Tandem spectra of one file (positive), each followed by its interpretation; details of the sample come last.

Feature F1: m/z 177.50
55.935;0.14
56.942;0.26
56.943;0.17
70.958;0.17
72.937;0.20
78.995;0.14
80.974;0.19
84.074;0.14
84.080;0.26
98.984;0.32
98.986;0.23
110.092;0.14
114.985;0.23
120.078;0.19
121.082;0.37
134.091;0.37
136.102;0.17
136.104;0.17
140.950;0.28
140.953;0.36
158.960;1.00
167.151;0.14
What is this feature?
Likely inorganic or metal-containing ion. This scan alone may not settle the call. Confidence 0.78. It comes off at 41 s.

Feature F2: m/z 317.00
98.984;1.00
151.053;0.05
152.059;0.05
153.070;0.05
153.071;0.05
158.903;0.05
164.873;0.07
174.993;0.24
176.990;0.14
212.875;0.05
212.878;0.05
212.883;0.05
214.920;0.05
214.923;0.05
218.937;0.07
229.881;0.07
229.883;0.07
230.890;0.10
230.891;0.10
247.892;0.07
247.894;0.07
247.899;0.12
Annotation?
Likely inorganic or metal-containing ion. Confidence 0.65. It comes off at 41 s.

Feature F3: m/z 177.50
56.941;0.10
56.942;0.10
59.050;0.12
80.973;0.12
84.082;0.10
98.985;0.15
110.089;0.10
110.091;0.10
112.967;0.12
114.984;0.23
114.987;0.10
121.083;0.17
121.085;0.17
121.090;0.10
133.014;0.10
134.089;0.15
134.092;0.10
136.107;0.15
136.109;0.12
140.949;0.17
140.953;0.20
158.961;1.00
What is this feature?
Likely inorganic or metal-containing ion. This scan alone may not settle the call. Confidence 0.78. It comes off at 44 s.

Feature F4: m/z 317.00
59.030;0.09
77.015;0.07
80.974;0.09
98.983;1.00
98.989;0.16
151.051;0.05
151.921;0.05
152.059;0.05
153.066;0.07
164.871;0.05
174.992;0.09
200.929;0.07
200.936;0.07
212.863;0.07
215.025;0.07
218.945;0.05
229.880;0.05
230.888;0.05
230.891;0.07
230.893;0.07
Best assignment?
Likely inorganic or metal-containing ion. Confidence 0.65. It comes off at 47 s.

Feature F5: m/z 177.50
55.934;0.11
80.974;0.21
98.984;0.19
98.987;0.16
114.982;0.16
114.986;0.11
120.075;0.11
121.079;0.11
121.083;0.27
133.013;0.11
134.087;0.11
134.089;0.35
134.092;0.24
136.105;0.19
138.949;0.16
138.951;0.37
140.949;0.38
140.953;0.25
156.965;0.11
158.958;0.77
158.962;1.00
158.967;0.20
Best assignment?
Likely inorganic or metal-containing ion. Confidence 0.80. It comes off at 48 s.

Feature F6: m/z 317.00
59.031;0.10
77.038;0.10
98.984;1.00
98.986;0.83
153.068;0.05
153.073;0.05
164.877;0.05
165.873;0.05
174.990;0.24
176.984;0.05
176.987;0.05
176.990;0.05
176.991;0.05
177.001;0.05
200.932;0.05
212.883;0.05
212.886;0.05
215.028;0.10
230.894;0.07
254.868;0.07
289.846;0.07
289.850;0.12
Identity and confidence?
Likely inorganic or metal-containing ion. Confidence 0.65. It comes off at 53 s.

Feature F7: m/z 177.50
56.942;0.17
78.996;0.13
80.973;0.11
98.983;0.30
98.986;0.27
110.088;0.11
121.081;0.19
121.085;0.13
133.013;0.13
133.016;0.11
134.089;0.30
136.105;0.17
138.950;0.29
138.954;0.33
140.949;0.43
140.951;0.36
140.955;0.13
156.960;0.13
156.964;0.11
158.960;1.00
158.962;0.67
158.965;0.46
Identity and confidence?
Likely inorganic or metal-containing ion. Confidence 0.80. It comes off at 58 s.

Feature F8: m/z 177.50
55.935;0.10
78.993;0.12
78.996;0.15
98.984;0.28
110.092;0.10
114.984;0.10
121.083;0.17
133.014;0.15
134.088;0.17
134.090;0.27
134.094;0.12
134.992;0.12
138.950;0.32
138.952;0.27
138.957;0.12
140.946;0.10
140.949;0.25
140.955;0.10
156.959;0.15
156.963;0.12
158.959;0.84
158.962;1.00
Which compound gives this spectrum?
Likely inorganic or metal-containing ion. This scan alone may not settle the call. Confidence 0.78. It comes off at 59 s.

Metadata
Run type: blank
Method: in-house method, reversed-phase LC-HRMS
Tags: Network
